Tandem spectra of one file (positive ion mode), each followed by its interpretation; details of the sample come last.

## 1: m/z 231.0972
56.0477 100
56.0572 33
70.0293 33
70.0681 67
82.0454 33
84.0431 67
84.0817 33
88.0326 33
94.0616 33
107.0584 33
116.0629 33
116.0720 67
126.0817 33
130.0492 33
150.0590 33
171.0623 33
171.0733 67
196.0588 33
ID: Ion formula probably C9H15N2O5+. RT = 422 s

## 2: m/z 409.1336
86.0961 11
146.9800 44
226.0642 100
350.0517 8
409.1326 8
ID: C13H27N2NaO9P+; most likely C13H27N2O9P as [M+Na]+. No structure assigned. (p = 0.83). RT = 405 s.
Peaks:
86.0961: C5H12N+
409.1326: C13H27N2NaO9P+ (precursor)
Ranked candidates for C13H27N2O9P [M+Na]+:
CC(=O)NC1C(OP(=O)([O-])OCC[N+](C)(C)C)OC(CO)C(O)C1O (in silico): 15%
something else: 85%

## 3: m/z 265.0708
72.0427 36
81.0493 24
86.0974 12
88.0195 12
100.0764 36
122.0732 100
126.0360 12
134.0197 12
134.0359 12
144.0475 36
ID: Low-mass fragments fit 100.0764 C5H10NO+, 86.0974 C5H12N+. No formula scored well. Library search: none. RT = 413 s

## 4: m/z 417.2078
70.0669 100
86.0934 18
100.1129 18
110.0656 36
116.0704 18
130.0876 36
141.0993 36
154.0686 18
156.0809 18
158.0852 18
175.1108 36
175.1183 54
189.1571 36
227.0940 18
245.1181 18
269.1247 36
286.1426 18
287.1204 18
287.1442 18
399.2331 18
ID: Low-mass fragments fit 156.0809 C11H10N+, 116.0704 C5H10NO2+, 100.1129 C6H14N+. No formula scored well. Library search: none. The spectrum may be mixed. RT = 421 s

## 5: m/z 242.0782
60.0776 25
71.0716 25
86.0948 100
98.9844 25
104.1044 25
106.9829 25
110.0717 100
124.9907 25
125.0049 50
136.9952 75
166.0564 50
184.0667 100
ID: Ion formula C9H12N3O5+; adduct and structure open. A better scan would help confirm this. Some main peaks are unassigned, so the spectrum may be mixed. RT = 410 s

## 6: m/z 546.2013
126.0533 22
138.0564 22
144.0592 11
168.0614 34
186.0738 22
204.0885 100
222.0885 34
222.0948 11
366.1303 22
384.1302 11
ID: Ion formula probably C20H36NO16+. A better scan would help confirm this. RT = 422 s

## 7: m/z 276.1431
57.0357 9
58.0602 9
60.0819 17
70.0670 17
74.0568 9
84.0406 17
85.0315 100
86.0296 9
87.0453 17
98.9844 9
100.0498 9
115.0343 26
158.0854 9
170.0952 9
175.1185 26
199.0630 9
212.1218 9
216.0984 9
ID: C12H22NO6+; most likely C12H21NO6 as [M+H]+. No structure assigned. Some main peaks are unassigned, so the spectrum may be mixed. RT = 406 s

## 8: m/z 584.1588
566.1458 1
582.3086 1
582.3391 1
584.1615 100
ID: Ion formula probably C20H35KNO16+. This ion alone may not settle the call. RT = 420 s

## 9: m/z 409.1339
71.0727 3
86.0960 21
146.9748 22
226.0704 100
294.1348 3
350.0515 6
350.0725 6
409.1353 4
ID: C13H27N2NaO9P+; most likely C13H27N2O9P as [M+Na]+. No structure assigned. (p = 0.79). RT = 412 s.
Peaks:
86.0960: C5H12N+
226.0704: C10H12NO5+
409.1353: C13H27N2NaO9P+ (precursor)
Ranked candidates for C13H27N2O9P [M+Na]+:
CC(=O)NC1C(OP(=O)([O-])OCC[N+](C)(C)C)OC(CO)C(O)C1O (in silico): 15%
something else: 85%

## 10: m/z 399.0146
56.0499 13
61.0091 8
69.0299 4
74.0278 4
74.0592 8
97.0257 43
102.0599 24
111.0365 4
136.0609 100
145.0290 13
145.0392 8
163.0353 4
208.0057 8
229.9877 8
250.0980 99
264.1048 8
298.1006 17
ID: Low-mass fragments fit 74.0592 C3H8NO+, 56.0499 C3H6N+. No formula scored well. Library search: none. The spectrum may be mixed. RT = 407 s

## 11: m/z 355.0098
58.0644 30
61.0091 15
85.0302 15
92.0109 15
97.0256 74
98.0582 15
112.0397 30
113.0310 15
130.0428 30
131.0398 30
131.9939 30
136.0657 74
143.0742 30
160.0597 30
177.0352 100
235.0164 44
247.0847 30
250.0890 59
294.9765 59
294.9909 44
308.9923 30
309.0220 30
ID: Low-mass fragments fit 112.0397 C5H6NO2+, 58.0644 C3H8N+. No formula scored well. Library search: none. RT = 413 s

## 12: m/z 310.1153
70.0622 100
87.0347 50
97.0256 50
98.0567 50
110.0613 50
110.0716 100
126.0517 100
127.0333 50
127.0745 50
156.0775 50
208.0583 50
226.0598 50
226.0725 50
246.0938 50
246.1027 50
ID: Ion formula probably C11H20NO9+. A better scan would help confirm this. The spectrum may be mixed. RT = 414 s

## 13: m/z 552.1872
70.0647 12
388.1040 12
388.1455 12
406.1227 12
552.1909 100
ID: Tentatively Glycan H-Trisaccharide, CC(=O)NC1C(O)OC(CO)C(OC2OC(CO)C(O)C(O)C2OC2OC(C)C(O)C(O)C2O)C1O or a related isomer (C20H35NO15, [M+Na]+). A better scan would help confirm this. (p = 0.55) The spectrum may be mixed. RT = 409 s.
Peaks:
70.0647: C4H8N+
388.1040: C10H23NNaO13+
388.1455: C13H26NO12+
552.1909: C20H35NNaO15+ (precursor)
Ranked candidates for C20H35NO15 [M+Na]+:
Glycan H-Trisaccharide, CC(=O)NC1C(O)OC(CO)C(OC2OC(CO)C(O)C(O)C2OC2OC(C)C(O)C(O)C2O)C1O: 37%
something else: 63%

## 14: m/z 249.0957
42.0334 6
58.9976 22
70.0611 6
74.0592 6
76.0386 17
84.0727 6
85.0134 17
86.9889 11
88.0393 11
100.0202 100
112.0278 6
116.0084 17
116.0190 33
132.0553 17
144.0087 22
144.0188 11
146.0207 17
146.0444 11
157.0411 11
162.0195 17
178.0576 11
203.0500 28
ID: Low-mass fragments fit 88.0393 C3H6NO2+, 76.0386 C2H6NO2+, 74.0592 C3H8NO+, 42.0334 C2H4N+. No formula scored well. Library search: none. RT = 413 s

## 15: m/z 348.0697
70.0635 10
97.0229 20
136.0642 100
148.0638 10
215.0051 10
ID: Ion formula C10H15N5O7P+; adduct and structure open. RT = 404 s

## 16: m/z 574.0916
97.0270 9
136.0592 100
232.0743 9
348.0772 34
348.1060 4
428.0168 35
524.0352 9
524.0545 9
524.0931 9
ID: Ion formula probably C16H26N5O14P2+. (p = 0.55). RT = 409 s.
Peaks:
136.0592: C4H10NO4+
524.0545: C15H20N5O12P2+
Ranked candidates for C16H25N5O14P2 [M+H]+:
CC1OC(OP(=O)(O)OP(=O)(O)OCC2OC(n3cnc4c(N)ncnc43)C(O)C2O)C(O)C(O)C1O: 22%
Nc1ncnc2c1ncn2C1OC(COP(=O)(O)OP(=O)(O)C2OC(CO)C(O)C(O)C2O)C(O)C1O: 5%
something else: 73%

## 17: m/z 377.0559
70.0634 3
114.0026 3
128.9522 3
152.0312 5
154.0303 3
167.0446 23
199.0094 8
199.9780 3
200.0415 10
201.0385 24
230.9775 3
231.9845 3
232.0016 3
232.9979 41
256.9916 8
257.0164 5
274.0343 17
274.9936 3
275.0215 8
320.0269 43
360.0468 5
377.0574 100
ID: Ion formula C10H18N4NaO6S2+; adduct and structure open. Likely class: Carboxylic acids and derivatives. This ion alone may not settle the call. (p = 0.96). RT = 417 s.
Peaks:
167.0446: C7H7N2O3+
274.0343: C8H13NNaO6S+
377.0574: C10H18N4NaO6S2+ (precursor)

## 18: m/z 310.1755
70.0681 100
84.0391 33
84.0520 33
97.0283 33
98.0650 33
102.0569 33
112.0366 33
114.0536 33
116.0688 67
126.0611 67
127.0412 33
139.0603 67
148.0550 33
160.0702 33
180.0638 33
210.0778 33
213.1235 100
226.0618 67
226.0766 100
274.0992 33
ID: Ion formula probably C15H24N3O4+. The call may need more than this one scan. Some main peaks are unassigned, so the spectrum may be mixed. The spectrum may be mixed. RT = 420 s

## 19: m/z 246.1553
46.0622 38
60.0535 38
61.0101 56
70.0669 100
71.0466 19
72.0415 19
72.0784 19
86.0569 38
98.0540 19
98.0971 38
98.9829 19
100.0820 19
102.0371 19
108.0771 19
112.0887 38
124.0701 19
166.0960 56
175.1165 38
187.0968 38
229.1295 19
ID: Ion formula C9H20N5O3+; adduct and structure open. A better scan would help confirm this. Some main peaks are unassigned, so the spectrum may be mixed. RT = 415 s

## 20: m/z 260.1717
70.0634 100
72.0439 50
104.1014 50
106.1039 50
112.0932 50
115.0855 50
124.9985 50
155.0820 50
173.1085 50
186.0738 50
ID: Ion formula C10H22N5O3+; adduct and structure open. A better scan would help confirm this. RT = 408 s

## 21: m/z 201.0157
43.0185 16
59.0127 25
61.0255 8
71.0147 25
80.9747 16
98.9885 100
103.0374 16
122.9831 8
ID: C4H10O7P+; most likely C4H9O7P as [M+H]+. No structure assigned. Some main peaks are unassigned, so the spectrum may be mixed. RT = 409 s

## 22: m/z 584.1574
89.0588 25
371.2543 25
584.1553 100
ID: Ion formula probably C20H35KNO16+. This ion alone may not settle the call. (p = 0.71) The spectrum may be mixed. RT = 416 s.
Peaks:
89.0588: C4H9O2+
584.1553: C20H35KNO16+ (precursor)

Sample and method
Organism or sample type: Homo sapiens
MS platform: ABI Sciex 6600 TripleTOF
Study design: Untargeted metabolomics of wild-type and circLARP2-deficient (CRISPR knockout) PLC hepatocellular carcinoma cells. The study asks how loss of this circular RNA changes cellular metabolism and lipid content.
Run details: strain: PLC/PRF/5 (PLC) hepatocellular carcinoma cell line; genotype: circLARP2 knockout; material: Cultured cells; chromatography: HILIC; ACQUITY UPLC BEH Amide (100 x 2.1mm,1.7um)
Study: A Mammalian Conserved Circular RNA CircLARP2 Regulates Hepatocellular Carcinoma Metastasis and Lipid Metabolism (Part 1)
